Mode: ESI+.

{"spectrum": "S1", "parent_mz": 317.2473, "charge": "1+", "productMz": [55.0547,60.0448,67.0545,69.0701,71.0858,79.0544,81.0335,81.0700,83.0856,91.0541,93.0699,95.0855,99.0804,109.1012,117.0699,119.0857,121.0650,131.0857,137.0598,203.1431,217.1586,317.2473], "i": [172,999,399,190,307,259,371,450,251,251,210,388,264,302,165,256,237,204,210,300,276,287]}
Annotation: Ion formula C21H33O2+; adduct and structure open. Estimated probability 0.99. RT 270 s.
Annotated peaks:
  317.2473: precursor
  217.1586: C15H21O+
  203.1431: C14H19O+
  137.0598: C8H9O2+
  131.0857: C10H11+
  121.0650: C8H9O+
  119.0857: C9H11+
  117.0699: C9H9+
  109.1012: C8H13+
  99.0804: C6H11O+
  95.0855: C7H11+
  93.0699: C7H9+
  91.0541: C7H7+
  83.0856: C6H11+
  81.0700: C6H9+
  81.0335: C5H5O+
  79.0544: C6H7+
  71.0858: C5H11+
  69.0701: C5H9+
  67.0545: C5H7+
  55.0547: C4H7+
Structure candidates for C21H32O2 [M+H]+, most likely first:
  CCCCCC(=O)C=CC=CCCCCCCCc1ccco1 (in silico) 0.11
  none of these 0.89

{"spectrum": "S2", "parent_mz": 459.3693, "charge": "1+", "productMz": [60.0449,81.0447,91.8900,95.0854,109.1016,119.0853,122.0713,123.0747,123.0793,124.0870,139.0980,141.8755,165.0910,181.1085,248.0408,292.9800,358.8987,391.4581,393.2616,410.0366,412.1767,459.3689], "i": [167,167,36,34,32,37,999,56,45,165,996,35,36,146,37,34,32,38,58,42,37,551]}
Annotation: Small ions: 139.0980 C6H11N4+, 124.0870 C6H10N3+, 122.0713 C6H8N3+, 81.0447 C4H5N2+, 60.0449 C2H6NO+. Ranked ion formulas (unconfirmed): C27H47N4O2+ (69% of fragment height). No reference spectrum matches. RT 273 s.

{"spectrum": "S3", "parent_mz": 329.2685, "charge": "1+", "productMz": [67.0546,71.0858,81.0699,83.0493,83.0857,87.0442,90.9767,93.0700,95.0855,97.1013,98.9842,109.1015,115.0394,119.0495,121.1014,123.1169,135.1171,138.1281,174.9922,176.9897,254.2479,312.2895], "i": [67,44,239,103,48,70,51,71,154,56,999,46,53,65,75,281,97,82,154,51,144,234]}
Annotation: Ion formula probably C19H37O4+. Some main peaks are unassigned, so the spectrum may be mixed. RT 275 s.

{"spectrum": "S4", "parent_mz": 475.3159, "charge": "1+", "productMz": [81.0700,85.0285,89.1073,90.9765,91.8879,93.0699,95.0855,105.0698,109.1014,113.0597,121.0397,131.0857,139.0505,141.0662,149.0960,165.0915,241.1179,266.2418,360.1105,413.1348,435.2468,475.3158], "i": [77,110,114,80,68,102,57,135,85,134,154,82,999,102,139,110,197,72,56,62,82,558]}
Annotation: Ion formula probably C27H43N2O5+. Estimated probability 0.61. RT 281 s.
Annotated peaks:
  475.3158: precursor
  241.1179: C11H17N2O4+
  165.0915: C10H13O2+
  149.0960: C10H13O+
  141.0662: C6H9N2O2+
  139.0505: C6H7N2O2+
  131.0857: C10H11+
  121.0397: C6H5N2O+
  113.0597: C6H9O2+
  109.1014: C8H13+
  105.0698: C8H9+
  95.0855: C7H11+
  93.0699: C7H9+
  89.1073: C4H13N2+
  85.0285: C4H5O2+
  81.0700: C6H9+

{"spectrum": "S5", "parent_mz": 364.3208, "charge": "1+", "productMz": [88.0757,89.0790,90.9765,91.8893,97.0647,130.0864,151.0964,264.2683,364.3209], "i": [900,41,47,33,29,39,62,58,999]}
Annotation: Ion formula probably C23H42NO2+. Estimated probability 0.60. RT 282 s.
Annotated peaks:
  364.3209: precursor
  264.2683: C18H34N+
  130.0864: C6H12NO2+
  88.0757: C4H10NO+

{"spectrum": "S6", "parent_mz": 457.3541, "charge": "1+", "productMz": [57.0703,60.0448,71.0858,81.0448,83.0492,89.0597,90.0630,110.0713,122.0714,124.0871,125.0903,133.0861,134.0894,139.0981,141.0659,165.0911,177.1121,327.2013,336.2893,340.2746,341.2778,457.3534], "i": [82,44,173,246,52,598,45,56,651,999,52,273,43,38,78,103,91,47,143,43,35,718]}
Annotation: Small ions: 165.0911 C10H13O2+, 141.0659 C6H9N2O2+, 133.0861 C6H13O3+, 124.0871 C6H10N3+, 122.0714 C6H8N3+, 110.0713 C5H8N3+, 89.0597 C4H9O2+, 83.0492 C5H7O+, 81.0448 C4H5N2+, 71.0858 C5H11+, 57.0703 C4H9+. No formula scored well. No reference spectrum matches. RT 283 s.

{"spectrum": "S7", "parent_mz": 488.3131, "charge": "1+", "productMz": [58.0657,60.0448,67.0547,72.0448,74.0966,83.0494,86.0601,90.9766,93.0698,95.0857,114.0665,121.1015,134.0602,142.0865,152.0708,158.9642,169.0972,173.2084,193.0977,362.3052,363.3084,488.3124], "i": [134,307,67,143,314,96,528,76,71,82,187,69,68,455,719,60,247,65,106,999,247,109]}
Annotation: Small ions: 169.0972 C8H13N2O2+, 152.0708 C8H10NO2+, 142.0865 C7H12NO2+, 121.1015 C9H13+, 114.0665 C4H8N3O+, 95.0857 C7H11+, 93.0698 C7H9+, 86.0601 C4H8NO+, 83.0494 C5H7O+, 74.0966 C4H12N+, 72.0448 C3H6NO+, 67.0547 C5H7+, 60.0448 C2H6NO+. No formula scored well. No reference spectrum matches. RT 288 s.

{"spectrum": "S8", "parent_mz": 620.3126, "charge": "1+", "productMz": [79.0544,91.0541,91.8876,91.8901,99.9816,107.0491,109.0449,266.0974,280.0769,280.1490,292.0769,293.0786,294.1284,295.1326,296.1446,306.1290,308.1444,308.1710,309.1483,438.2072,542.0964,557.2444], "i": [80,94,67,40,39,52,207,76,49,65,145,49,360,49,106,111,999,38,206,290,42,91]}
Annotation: Ion C35H43FN3O6+, likely [M+NH4]+ of C35H39FN2O6; structure open. Estimated probability 0.80. RT 290 s.
Annotated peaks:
  557.2444: C33H34FN2O5+ loss of C2H9NO
  306.1290: C20H17FNO+
  296.1446: C19H19FNO+
  292.0769: C18H11FNO2+
  280.1490: C19H19FN+
  280.0769: C17H11FNO2+
  109.0449: C7H6F+
  107.0491: C7H7O+
  91.0541: C7H7+

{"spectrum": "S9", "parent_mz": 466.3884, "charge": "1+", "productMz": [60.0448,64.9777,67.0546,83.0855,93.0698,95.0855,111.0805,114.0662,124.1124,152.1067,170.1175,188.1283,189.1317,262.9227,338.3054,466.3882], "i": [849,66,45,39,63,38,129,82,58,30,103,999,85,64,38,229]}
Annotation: Ion formula probably C28H52NO4+. Estimated probability 0.58. RT 292 s.
Annotated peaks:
  466.3882: precursor
  188.1283: C9H18NO3+
  170.1175: C9H16NO2+
  124.1124: C8H14N+
  111.0805: C7H11O+
  93.0698: C7H9+
  67.0546: C5H7+
  60.0448: C2H6NO+

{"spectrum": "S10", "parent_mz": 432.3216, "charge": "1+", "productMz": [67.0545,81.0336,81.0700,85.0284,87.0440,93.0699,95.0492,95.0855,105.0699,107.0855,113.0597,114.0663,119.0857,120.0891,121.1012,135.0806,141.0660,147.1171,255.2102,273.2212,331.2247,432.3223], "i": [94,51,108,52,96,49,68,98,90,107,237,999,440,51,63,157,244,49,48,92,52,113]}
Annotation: Ranked ion formulas (unconfirmed): C25H42N3O3+ (100% of fragment height). If right, neutral C25H41N3O3, [M+H]+. Under C25H42N3O3+: fragments: 273.2212 C19H29O+, 255.2102 C19H27+, 147.1171 C11H15+, 141.0660 C6H9N2O2+, 135.0806 C9H11O+, 121.1012 C9H13+, 119.0857 C9H11+, 114.0663 C4H8N3O+, 113.0597 C6H9O2+, 107.0855 C8H11+, 105.0699 C8H9+, 95.0855 C7H11+, 95.0492 C6H7O+, 93.0699 C7H9+, 87.0440 C4H7O2+, 85.0284 C4H5O2+, 81.0700 C6H9+, 81.0336 C5H5O+, 67.0545 C5H7+. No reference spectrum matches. RT 293 s.

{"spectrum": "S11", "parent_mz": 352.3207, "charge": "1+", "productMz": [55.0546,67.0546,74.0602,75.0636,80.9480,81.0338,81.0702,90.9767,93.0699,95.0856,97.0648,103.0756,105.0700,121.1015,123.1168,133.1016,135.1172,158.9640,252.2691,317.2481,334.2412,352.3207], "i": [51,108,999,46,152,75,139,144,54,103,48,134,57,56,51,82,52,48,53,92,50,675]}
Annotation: Ion formula probably C22H42NO2+. Another ion of the same compound would help confirm this. Estimated probability 0.74. RT 295 s.
Annotated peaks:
  352.3207: precursor
  252.2691: C17H34N+
  135.1172: C10H15+
  133.1016: C10H13+
  123.1168: C9H15+
  121.1015: C9H13+
  105.0700: C8H9+
  103.0756: C5H11O2+
  97.0648: C6H9O+
  95.0856: C7H11+
  93.0699: C7H9+
  81.0702: C6H9+
  81.0338: C5H5O+
  74.0602: C3H8NO+
  67.0546: C5H7+
  55.0546: C4H7+

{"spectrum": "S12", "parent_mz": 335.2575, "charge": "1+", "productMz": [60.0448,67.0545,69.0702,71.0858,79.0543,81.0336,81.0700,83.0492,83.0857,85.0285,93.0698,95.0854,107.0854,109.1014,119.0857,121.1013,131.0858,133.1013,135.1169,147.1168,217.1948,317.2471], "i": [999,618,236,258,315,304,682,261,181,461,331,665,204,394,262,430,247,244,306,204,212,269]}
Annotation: Ion formula C21H35O3+; adduct and structure open. Estimated probability 1.00. RT 296 s.
Annotated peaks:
  317.2471: C21H33O2+ loss of H2O
  217.1948: C16H25+
  147.1168: C11H15+
  135.1169: C10H15+
  133.1013: C10H13+
  131.0858: C10H11+
  121.1013: C9H13+
  119.0857: C9H11+
  109.1014: C8H13+
  107.0854: C8H11+
  95.0854: C7H11+
  93.0698: C7H9+
  85.0285: C4H5O2+
  83.0857: C6H11+
  83.0492: C5H7O+
  81.0700: C6H9+
  81.0336: C5H5O+
  79.0543: C6H7+
  71.0858: C5H11+
  69.0702: C5H9+
  67.0545: C5H7+

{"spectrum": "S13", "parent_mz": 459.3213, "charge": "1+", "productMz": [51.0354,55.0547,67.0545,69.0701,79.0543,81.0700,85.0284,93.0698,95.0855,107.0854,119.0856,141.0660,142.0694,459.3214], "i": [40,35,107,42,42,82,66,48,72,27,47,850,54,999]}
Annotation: Ranked ion formulas (unconfirmed): C27H43N2O4+ (91% of fragment height). If right, neutral C27H42N2O4, [M+H]+. Under C27H43N2O4+: main product ions: 141.0660 C6H9N2O2+, 119.0856 C9H11+, 95.0855 C7H11+, 93.0698 C7H9+, 85.0284 C4H5O2+, 81.0700 C6H9+, 79.0543 C6H7+, 69.0701 C5H9+, 67.0545 C5H7+, 55.0547 C4H7+. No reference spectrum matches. RT 301 s.

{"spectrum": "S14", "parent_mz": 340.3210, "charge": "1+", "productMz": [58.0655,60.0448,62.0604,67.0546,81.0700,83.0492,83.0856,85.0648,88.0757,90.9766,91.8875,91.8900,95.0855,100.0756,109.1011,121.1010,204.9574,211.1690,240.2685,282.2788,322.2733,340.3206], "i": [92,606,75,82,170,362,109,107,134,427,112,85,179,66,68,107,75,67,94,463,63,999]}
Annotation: Ion formula probably C21H42NO2+. Estimated probability 0.61. RT 306 s.
Annotated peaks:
  340.3206: precursor
  282.2788: C18H36NO+ loss of C3H6O
  240.2685: C16H34N+
  211.1690: C13H23O2+
  121.1010: C9H13+
  109.1011: C8H13+
  100.0756: C5H10NO+
  95.0855: C7H11+
  88.0757: C4H10NO+
  85.0648: C5H9O+
  83.0856: C6H11+
  83.0492: C5H7O+
  81.0700: C6H9+
  67.0546: C5H7+
  62.0604: C2H8NO+
  60.0448: C2H6NO+
  58.0655: C3H8N+

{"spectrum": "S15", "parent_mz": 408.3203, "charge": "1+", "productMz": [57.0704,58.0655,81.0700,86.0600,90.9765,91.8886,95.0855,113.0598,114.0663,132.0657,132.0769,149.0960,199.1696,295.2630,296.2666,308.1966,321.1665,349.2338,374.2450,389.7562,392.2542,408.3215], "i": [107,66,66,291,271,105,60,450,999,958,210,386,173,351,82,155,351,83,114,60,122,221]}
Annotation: Small ions: 149.0960 C10H13O+, 132.0657 C5H10NO3+, 114.0663 C4H8N3O+, 113.0598 C6H9O2+, 95.0855 C7H11+, 86.0600 C4H8NO+, 81.0700 C6H9+, 58.0655 C3H8N+. No formula scored well. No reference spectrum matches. RT 309 s.

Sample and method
Organism or sample type: Homo sapiens
Mass spectrometer: Q Exactive
Study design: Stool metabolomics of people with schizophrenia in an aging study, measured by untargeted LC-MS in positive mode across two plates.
Method: positive mode, Q Exactive
Material: stool
Clinical group: schizophrenia
Study: Schizophrenia and aging study
